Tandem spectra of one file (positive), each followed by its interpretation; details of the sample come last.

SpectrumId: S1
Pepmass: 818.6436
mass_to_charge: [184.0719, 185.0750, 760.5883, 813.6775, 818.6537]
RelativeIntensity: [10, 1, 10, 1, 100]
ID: The ion is C47H90NNaO6P+. Another ion of the same compound would help confirm this. Retention 7.7 min.

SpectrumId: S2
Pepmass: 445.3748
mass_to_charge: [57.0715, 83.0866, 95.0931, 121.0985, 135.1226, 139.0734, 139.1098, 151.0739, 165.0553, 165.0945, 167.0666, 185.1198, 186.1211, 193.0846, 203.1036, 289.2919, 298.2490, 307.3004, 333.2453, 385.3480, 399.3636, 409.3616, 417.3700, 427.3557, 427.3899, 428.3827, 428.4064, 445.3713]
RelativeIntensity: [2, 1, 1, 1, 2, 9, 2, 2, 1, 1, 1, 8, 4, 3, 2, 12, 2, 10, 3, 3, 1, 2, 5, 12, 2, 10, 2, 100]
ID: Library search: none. No formula scored well. By mass alone: 83.0866 C6H11+. Retention 8.0 min.

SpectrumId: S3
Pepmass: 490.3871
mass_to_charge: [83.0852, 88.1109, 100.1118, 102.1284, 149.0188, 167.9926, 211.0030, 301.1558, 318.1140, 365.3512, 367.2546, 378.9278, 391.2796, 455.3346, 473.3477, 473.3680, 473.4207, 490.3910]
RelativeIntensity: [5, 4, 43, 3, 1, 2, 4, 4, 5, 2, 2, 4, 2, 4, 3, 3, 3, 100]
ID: Best ion formula, uncertain: C30H52NO4+. A better scan would help confirm this. Retention 12.4 min.
Peak formulas, by exact mass: 490.3910 precursor; 102.1284 C6H16N+; 100.1118 C6H14N+; 88.1109 C5H14N+; 83.0852 C6H11+

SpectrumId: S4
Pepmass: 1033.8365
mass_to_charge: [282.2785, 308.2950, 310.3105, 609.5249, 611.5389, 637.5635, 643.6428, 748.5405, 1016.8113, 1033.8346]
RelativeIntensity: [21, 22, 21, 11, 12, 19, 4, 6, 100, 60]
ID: Best ion formula, uncertain: C61H114N2O8P+. Retention 8.7 min.
Peak formulas, by exact mass: 1033.8346 precursor; 1016.8113 C61H111NO8P+ (NH3 lost); 310.3105 C20H40NO+; 308.2950 C20H38NO+; 282.2785 C18H36NO+
Possible structures for C61H110NO8P [M+NH4]+ (probability): 0.14 CCC=CCC=CCC=CCC=CCC=CCCCCCCCCCCCCCCCCCCCCCC(=O)OCC(O)COP(=O)(O)OCCNC(=O)CCCCCCCCCC=CCCCCCC; 0.12 CCCCC=CCCCCCCCCCCCCOCC(COP(=O)(O)OCCNC(=O)CCCCCCCCCC=CCCCCCC)OC(=O)CCCC=CCC=CCC=CCC=CCCCCC; 0.74 none of these

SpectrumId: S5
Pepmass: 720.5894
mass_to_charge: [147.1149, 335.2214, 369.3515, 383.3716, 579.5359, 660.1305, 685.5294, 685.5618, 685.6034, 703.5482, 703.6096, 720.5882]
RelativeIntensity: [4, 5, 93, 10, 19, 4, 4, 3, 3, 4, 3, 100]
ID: [M+NH4]+ of C47H74O4; best candidate, uncertain: CCCCCC(O)C=CC1C(=O)C=CC1CC=CCCCC(=O)OC1CCC2(C)C(=CCC3C2CCC2(C)C(C(C)CCCC(C)C)CCC32)C1. A better scan would help confirm this. Retention 9.4 min.
Peak formulas, by exact mass: 720.5882 precursor; 579.5359 C37H71O4+ (C10H7N lost); 369.3515 C27H45+; 335.2214 C20H31O4+
Possible structures for C47H74O4 [M+NH4]+ (probability): 0.56 CCCCCC(O)C=CC1C(=O)C=CC1CC=CCCCC(=O)OC1CCC2(C)C(=CCC3C2CCC2(C)C(C(C)CCCC(C)C)CCC32)C1; 0.44 none of these

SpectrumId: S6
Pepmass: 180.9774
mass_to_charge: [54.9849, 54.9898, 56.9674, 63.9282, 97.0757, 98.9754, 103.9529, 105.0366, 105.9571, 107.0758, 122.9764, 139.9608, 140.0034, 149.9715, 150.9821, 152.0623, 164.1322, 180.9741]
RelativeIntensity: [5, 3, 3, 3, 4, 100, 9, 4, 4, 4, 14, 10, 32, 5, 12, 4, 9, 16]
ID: Reads as inorganic or metal-containing ion. Retention 11.2 min.

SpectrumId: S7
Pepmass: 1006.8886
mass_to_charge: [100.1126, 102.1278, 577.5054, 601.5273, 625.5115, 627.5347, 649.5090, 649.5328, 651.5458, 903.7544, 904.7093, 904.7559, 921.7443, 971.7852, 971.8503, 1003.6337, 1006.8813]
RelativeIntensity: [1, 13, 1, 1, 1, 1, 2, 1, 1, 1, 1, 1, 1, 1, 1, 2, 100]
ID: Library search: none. No formula scored well. By mass alone: 102.1278 C6H16N+, 100.1126 C6H14N+. Retention 10.3 min.

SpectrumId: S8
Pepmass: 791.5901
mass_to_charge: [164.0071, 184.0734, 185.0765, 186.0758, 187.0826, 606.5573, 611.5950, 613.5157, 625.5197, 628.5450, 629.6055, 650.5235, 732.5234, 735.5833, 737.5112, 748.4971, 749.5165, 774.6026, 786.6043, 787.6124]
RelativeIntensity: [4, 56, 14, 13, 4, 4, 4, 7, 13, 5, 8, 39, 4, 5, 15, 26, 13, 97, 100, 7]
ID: Best ion formula, uncertain: C42H84N2O9P+. Retention 7.0 min.

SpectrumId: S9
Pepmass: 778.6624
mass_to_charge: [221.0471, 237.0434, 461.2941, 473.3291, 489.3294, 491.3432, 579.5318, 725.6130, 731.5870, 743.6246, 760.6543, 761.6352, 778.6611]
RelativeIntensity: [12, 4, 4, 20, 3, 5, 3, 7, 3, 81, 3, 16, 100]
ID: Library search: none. No formula scored well. Mass differences fit NH3 to 761.6352, H2O + NH3 to 743.6246. Retention 12.4 min.

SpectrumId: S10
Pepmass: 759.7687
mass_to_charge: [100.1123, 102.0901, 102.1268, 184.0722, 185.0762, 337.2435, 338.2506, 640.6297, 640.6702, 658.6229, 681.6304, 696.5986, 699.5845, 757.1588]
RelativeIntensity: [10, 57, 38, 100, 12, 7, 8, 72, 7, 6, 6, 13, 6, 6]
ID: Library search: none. No formula scored well. By mass alone: 102.1268 C6H16N+, 100.1123 C6H14N+. Retention 9.3 min.

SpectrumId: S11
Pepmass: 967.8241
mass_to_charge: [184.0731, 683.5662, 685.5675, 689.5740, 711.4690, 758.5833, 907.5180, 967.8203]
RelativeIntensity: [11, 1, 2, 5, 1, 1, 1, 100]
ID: Best ion formula, uncertain: C57H112N2O7P+. Retention 9.1 min.
Peak formulas, by exact mass: 967.8203 precursor; 683.5662 C36H80N2O7P+; 184.0731 C5H15NO4P+

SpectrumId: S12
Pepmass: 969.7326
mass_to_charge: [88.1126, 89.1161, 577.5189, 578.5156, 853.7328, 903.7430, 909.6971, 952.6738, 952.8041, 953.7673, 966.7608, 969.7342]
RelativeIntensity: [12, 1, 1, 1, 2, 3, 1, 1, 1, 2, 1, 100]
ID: Best ion formula, uncertain: C61H102KO6+. Another ion of the same compound would help confirm this. Retention 10.4 min.

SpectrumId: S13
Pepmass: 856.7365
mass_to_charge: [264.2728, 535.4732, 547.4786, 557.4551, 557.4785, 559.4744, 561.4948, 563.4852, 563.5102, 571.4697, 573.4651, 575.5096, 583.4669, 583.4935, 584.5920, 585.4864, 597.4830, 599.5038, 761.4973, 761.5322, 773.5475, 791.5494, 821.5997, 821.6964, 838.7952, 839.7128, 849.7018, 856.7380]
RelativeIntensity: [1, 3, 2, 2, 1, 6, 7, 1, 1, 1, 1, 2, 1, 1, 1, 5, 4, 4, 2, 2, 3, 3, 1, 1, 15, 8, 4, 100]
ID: Best ion formula, uncertain: C54H98NO6+. A better scan would help confirm this. Retention 10.0 min.
Peak formulas, by exact mass: 856.7380 precursor; 839.7128 C54H95O6+ (NH3 lost); 821.6964 C54H93O5+ (H2O + NH3 lost); 599.5038 C39H67O4+; 585.4864 C38H65O4+; 583.4935 C35H67O6+; 571.4697 C37H63O4+; 559.4744 C36H63O4+; 557.4785 C33H65O6+; 557.4551 C36H61O4+; 535.4732 C34H63O4+

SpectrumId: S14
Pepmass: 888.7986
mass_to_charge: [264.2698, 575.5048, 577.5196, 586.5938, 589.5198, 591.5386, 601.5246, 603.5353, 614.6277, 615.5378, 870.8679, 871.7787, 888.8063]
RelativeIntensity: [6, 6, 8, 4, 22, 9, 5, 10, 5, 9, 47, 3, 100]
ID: The ion is C56H106NO6+. Retention 10.6 min.
Peak formulas, by exact mass: 888.8063 precursor; 871.7787 C56H103O6+ (NH3 lost); 615.5378 C40H71O4+; 614.6277 C42H80NO+; 603.5353 C39H71O4+; 591.5386 C38H71O4+; 589.5198 C38H69O4+; 586.5938 C40H76NO+; 577.5196 C37H69O4+; 575.5048 C37H67O4+; 264.2698 C18H34N+

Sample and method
Organism: Mus musculus
Study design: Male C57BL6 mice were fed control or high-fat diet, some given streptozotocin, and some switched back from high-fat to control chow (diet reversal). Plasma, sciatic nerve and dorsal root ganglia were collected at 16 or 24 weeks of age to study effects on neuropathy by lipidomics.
Treatment: control diet
Time: 24 weeks of age
Material: plasma
Strain: C57BL/6
Study: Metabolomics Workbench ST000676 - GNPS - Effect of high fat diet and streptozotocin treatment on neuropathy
